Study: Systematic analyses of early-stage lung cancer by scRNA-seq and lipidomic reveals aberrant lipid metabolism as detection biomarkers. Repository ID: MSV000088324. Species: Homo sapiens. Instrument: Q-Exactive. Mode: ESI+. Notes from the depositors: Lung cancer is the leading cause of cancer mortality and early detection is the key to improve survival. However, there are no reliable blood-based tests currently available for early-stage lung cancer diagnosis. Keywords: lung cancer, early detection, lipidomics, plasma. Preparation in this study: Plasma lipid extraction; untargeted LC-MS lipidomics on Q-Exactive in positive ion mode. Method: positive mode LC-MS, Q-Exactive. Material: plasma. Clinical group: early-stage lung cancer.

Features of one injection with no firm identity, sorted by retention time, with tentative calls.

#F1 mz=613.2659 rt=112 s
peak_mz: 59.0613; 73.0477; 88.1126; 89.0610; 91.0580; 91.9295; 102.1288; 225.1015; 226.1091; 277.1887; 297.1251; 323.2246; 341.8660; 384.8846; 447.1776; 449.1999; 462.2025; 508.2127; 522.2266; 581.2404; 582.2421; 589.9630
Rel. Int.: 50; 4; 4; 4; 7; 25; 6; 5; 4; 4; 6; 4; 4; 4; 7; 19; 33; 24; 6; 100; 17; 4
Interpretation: Likely formula C34H36N4O7 ([M+H]+, ion C34H37N4O7+). Class: Tetrapyrroles and derivatives. Confidence 0.84.
Peaks:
- 59.0613: C2H7N2+
- 102.1288: C6H16N+
- 297.1251: C17H17N2O3+
- 462.2025: C26H28N3O5+
- 581.2404: C33H33N4O6+ loss of CH4O

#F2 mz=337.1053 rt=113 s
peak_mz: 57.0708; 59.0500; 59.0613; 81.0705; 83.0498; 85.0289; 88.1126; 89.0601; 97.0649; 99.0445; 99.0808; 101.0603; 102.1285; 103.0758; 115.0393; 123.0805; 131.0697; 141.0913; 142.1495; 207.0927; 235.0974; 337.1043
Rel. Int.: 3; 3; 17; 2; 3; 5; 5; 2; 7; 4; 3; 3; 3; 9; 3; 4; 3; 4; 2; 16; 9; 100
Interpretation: Ion formula probably C15H22KO6+. This ion alone may not settle the call. Confidence 0.76.
Peaks:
- 57.0708: C4H9+
- 59.0500: C3H7O+
- 81.0705: C6H9+
- 83.0498: C5H7O+
- 85.0289: C4H5O2+
- 89.0601: C4H9O2+
- 97.0649: C6H9O+
- 99.0445: C5H7O2+
- 99.0808: C6H11O+
- 101.0603: C5H9O2+
- 103.0758: C5H11O2+
- 115.0393: C5H7O3+
- 123.0805: C8H11O+
- 141.0913: C8H13O2+
- 235.0974: C13H15O4+
- 337.1043: precursor

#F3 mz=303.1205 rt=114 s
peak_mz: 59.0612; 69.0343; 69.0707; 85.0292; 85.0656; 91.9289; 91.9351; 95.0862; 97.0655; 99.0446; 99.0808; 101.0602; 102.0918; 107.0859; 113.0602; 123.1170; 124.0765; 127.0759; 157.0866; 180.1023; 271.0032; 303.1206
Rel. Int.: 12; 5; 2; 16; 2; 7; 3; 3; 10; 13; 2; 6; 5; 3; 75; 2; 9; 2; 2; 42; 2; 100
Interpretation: Low-mass fragments fit 85.0292 C4H5O2+, 59.0612 C2H7N2+.

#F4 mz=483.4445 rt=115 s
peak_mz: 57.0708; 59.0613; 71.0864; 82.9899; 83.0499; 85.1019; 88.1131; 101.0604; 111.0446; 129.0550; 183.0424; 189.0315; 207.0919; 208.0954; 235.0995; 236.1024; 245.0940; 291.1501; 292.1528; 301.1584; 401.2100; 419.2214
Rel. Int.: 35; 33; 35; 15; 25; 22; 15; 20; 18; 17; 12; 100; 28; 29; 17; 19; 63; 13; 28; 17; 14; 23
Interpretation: Ion formula probably C30H59O4+. Much of the strong signal is not assigned to this ion.

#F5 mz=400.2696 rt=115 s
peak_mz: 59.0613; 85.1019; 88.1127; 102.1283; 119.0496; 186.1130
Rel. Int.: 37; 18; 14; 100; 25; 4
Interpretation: Low-mass fragments fit 102.1283 C6H16N+, 88.1127 C5H14N+, 85.1019 C6H13+, 59.0613 C2H7N2+.

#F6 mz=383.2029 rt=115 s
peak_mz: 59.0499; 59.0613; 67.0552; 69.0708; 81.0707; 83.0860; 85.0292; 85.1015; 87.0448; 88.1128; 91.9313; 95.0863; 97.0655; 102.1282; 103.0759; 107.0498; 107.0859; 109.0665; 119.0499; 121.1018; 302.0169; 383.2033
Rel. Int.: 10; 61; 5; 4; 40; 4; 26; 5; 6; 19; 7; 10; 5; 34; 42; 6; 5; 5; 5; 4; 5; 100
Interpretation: Ion formula probably C18H32NaO7+. A better scan would help confirm this. Confidence 0.70.
Peaks:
- 59.0499: C3H7O+
- 67.0552: C5H7+
- 69.0708: C5H9+
- 81.0707: C6H9+
- 83.0860: C6H11+
- 85.0292: C4H5O2+
- 85.1015: C6H13+
- 87.0448: C4H7O2+
- 95.0863: C7H11+
- 97.0655: C6H9O+
- 103.0759: C5H11O2+
- 107.0498: C7H7O+
- 107.0859: C8H11+
- 119.0499: C8H7O+
- 121.1018: C9H13+
- 383.2033: precursor

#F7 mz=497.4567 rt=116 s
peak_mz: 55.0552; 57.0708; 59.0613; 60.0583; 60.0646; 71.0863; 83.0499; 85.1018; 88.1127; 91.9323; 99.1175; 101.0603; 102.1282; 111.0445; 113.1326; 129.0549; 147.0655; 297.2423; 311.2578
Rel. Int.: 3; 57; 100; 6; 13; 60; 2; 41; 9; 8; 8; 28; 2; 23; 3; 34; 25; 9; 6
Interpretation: Composition C31H61O4+; not identified further. Class: Fatty Acyls. Confidence 0.98.
Peaks:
- 57.0708: C4H9+
- 71.0863: C5H11+
- 85.1018: C6H13+
- 99.1175: C7H15+
- 101.0603: C5H9O2+
- 111.0445: C6H7O2+
- 129.0549: C6H9O3+
- 147.0655: C6H11O4+
- 297.2423: C18H33O3+
- 311.2578: C19H35O3+

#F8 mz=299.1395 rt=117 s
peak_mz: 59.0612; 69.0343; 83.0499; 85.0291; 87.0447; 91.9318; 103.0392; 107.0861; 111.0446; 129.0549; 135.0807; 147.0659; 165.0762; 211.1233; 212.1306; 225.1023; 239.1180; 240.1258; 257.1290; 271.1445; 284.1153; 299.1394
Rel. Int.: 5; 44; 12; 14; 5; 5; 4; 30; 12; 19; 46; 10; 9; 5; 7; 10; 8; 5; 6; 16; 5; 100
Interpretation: Ion formula probably C17H19N2O3+. A better scan would help confirm this. Confidence 0.79.
Peaks:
- 59.0612: C2H7N2+
- 69.0343: C4H5O+
- 83.0499: C5H7O+
- 85.0291: C4H5O2+
- 87.0447: C4H7O2+
- 103.0392: C4H7O3+
- 107.0861: C8H11+
- 111.0446: C6H7O2+
- 129.0549: C6H9O3+
- 135.0807: C9H11O+
- 211.1233: C14H15N2+ loss of C3H4O3
- 225.1023: C14H13N2O+ loss of C3H6O2
- 239.1180: C15H15N2O+ loss of C2H4O2
- 240.1258: C15H16N2O+•
- 257.1290: C15H17N2O2+ loss of C2H2O
- 271.1445: C16H19N2O2+ loss of CO
- 284.1153: C16H16N2O3+•
- 299.1394: precursor

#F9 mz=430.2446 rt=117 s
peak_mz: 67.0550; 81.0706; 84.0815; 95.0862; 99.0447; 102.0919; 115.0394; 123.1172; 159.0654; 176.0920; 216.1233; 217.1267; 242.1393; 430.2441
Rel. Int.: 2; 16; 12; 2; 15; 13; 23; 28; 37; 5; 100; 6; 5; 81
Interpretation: Likely COC(=O)CCC(=O)OCCN1C(C)(C)CC(OC(=O)CCC(=O)OC)CC1(C)C (C21H35NO8, [M+H]+). Class: Carboxylic acids and derivatives. Confidence 0.78.
Peaks:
- 81.0706: C6H9+
- 84.0815: C5H10N+ tetrahydropyridinium (piperidine type)
- 99.0447: C5H7O2+
- 102.0919: C5H12NO+
- 115.0394: C5H7O3+
- 123.1172: C9H15+
- 159.0654: C7H11O4+
- 176.0920: C7H14NO4+
- 216.1233: C10H18NO4+
- 242.1393: C12H20NO4+
- 430.2441: precursor
Structure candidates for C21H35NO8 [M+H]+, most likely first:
- COC(=O)CCC(=O)OCCN1C(C)(C)CC(OC(=O)CCC(=O)OC)CC1(C)C 0.78
- not listed 0.22

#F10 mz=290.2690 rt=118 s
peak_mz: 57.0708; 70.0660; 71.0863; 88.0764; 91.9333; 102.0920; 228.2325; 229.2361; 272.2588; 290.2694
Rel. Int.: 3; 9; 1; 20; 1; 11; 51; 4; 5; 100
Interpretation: Likely 2-[decyl-[2-(2-hydroxyethoxy)ethyl]amino]ethanol, CCCCCCCCCCN(CCO)CCOCCO or a close isomer (C16H35NO3, [M+H]+). Confidence 0.72.
Peaks:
- 57.0708: C4H9+
- 70.0660: C4H8N+
- 88.0764: C4H10NO+
- 102.0920: C5H12NO+
- 228.2325: C14H30NO+ loss of C2H6O2
- 272.2588: C16H34NO2+ loss of H2O
- 290.2694: precursor
Structure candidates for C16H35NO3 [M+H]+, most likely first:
- 2-[decyl-[2-(2-hydroxyethoxy)ethyl]amino]ethanol, CCCCCCCCCCN(CCO)CCOCCO 0.72
- not listed 0.28

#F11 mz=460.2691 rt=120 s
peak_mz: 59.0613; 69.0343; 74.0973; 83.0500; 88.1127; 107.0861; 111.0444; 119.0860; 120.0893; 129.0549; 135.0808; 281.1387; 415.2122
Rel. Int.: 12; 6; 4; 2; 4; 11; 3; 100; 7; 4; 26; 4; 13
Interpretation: Mass differences fit C2H7N to 415.2122. Low-mass fragments fit 119.0860 C9H11+, 107.0861 C8H11+, 69.0343 C4H5O+, 59.0613 C2H7N2+. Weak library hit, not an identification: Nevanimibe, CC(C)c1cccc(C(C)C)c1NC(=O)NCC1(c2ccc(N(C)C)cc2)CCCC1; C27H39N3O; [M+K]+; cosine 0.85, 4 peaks.

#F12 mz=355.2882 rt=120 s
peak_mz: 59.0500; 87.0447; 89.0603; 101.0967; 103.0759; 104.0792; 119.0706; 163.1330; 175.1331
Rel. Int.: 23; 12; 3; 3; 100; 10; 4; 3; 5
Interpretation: Likely formula C17H36O6 ([M+NH4]+, ion C17H40NO6+). The selected precursor is its M+1 isotope peak. Confidence 0.79.

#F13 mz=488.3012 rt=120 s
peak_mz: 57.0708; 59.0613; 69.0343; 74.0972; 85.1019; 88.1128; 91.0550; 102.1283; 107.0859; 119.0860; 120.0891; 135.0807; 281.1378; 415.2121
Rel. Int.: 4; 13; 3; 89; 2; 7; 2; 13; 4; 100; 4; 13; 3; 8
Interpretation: Tentative formulas, best first: C28H42NO6+ 0.64. Assuming C28H42NO6+: peaks explained: 415.2121 C24H31O6+, 135.0807 C9H11O+, 119.0860 C9H11+, 107.0859 C8H11+, 102.1283 C6H16N+, 88.1128 C5H14N+, 74.0972 C4H12N+.

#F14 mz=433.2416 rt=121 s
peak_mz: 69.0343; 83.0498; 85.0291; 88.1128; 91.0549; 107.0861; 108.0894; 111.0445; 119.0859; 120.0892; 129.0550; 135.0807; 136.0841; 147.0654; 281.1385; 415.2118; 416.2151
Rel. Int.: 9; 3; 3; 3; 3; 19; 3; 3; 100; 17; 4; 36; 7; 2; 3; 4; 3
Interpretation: Low-mass fragments fit 119.0859 C9H11+, 107.0861 C8H11+, 69.0343 C4H5O+.

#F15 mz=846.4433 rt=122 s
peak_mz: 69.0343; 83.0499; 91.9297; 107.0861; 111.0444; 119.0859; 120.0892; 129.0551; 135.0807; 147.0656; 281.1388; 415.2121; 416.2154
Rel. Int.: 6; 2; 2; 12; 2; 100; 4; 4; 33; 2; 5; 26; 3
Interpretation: Low-mass fragments fit 119.0859 C9H11+, 107.0861 C8H11+, 69.0343 C4H5O+.

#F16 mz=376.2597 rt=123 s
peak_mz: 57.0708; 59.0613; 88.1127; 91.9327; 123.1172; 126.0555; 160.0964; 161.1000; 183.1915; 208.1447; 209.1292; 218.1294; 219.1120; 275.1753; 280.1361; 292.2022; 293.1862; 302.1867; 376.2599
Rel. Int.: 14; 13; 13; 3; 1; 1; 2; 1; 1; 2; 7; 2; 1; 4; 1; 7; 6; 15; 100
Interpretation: [M+H]+ of C21H33N3O3; best candidate, uncertain: CC(C)(C)C(=O)Nc1cc(NC(=O)C(C)(C)C)cc(NC(=O)C(C)(C)C)c1. Class: Benzene and substituted derivatives. Confidence 0.65.
Peaks:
- 57.0708: C4H9+
- 59.0613: C2H7N2+
- 88.1127: C5H14N+
- 123.1172: C9H15+
- 126.0555: C6H8NO2+
- 208.1447: C11H18N3O+
- 209.1292: C11H17N2O2+
- 218.1294: C12H16N3O+
- 275.1753: C16H23N2O2+
- 292.2022: C16H26N3O2+ loss of C5H8O
- 293.1862: C16H25N2O3+ loss of C5H9N
- 302.1867: C17H24N3O2+ loss of C4H10O
- 376.2599: precursor
Structure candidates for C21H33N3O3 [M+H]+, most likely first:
- CC(C)(C)C(=O)Nc1cc(NC(=O)C(C)(C)C)cc(NC(=O)C(C)(C)C)c1 0.65
- CC(C)(C)C(=O)Nc1cccc(NC(=O)C(C)(C)C)c1NC(=O)C(C)(C)C 0.04
- N-[3,5-bis(2-methylbutanoylamino)phenyl]-2-methylbutanamide, CCC(C)C(=O)Nc1cc(NC(=O)C(C)CC)cc(NC(=O)C(C)CC)c1 0.04
- CC(C)CC(=O)Nc1cc(NC(=O)C(C)(C)C)cc(NC(=O)C(C)(C)C)c1 0.03
- not listed 0.24

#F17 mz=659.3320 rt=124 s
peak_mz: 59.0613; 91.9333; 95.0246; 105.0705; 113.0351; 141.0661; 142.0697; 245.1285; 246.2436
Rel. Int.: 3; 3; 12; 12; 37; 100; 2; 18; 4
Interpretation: Low-mass fragments fit 141.0661 C6H9N2O2+, 105.0705 C8H9+.

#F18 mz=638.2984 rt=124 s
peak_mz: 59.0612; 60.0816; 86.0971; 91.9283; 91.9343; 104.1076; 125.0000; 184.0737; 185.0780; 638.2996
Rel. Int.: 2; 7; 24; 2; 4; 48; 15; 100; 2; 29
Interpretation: Low-mass fragments fit 104.1076 C5H14NO+, 86.0971 C5H12N+, 60.0816 C3H10N+.

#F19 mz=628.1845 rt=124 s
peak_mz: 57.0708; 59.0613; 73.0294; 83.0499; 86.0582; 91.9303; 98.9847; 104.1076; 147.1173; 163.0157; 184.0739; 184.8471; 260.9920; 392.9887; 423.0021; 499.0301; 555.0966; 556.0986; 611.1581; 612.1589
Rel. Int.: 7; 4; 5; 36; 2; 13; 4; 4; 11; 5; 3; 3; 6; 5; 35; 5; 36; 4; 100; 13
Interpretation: Mass differences fit NH3 to 611.1581. Low-mass fragments fit 147.1173 C11H15+, 73.0294 C3H5O2+, 57.0708 C4H9+. Tentative formulas, best first: C34H31ClN3O7+ 0.13.

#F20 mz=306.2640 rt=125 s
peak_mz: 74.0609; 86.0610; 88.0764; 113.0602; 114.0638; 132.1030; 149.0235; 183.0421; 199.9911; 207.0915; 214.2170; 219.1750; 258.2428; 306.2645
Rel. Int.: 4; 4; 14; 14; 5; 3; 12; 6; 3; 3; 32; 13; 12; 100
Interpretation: Ion formula probably C16H36NO4+. Confidence 0.65.
Peaks:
- 74.0609: C3H8NO+
- 86.0610: C4H8NO+
- 88.0764: C4H10NO+
- 113.0602: C6H9O2+
- 132.1030: C6H14NO2+
- 214.2170: C13H28NO+ loss of C3H8O3
- 258.2428: C15H32NO2+ loss of CH4O2
- 306.2645: precursor
Structure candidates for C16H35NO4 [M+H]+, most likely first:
- 3-[decyl(2,3-dihydroxypropyl)amino]propane-1,2-diol, CCCCCCCCCCN(CC(O)CO)CC(O)CO 0.13
- CCCCCCCCCC[N+]([O-])(CCO)CCOCCO (in silico) 0.12
- not listed 0.75

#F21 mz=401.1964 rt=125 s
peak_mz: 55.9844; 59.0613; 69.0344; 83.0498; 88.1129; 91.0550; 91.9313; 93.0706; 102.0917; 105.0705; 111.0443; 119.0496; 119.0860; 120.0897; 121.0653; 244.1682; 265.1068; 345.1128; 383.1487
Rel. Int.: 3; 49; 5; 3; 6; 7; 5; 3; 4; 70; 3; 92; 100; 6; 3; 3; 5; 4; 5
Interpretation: Tentatively CCc1ccc(C2OC3COC(c4ccc(C)cc4)OC3C(C(O)CO)O2)cc1 or a related isomer (C23H28O6, [M+H]+). Confidence 0.51.
Peaks:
- 69.0344: C4H5O+
- 91.0550: C7H7+
- 105.0705: C8H9+
- 119.0496: C8H7O+
- 119.0860: C9H11+
- 265.1068: C14H17O5+
Structure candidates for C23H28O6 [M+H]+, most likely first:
- CCc1ccc(C2OC3COC(c4ccc(C)cc4)OC3C(C(O)CO)O2)cc1 0.18
- CCc1ccc(C2OCC3OC(c4ccc(C)cc4)OC(C(O)CO)C3O2)cc1 0.13
- Cc1ccc(C2OCC3OC(c4ccc(C)c(C)c4)OC(C(O)CO)C3O2)cc1 0.10
- Cc1ccc(C2OC3COC(c4ccc(C)c(C)c4)OC3C(C(O)CO)O2)cc1 0.06
- not listed 0.53

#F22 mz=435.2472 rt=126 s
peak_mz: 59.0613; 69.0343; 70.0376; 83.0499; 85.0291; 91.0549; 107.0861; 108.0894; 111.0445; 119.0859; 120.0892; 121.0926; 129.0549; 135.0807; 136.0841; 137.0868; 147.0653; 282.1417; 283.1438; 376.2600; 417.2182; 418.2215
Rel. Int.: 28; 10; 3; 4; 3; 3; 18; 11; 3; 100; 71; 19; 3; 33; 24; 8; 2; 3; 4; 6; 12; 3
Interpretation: Low-mass fragments fit 119.0859 C9H11+, 107.0861 C8H11+, 69.0343 C4H5O+, 59.0613 C2H7N2+. Tentative formulas, best first: C23H35N2O6+ 0.20.
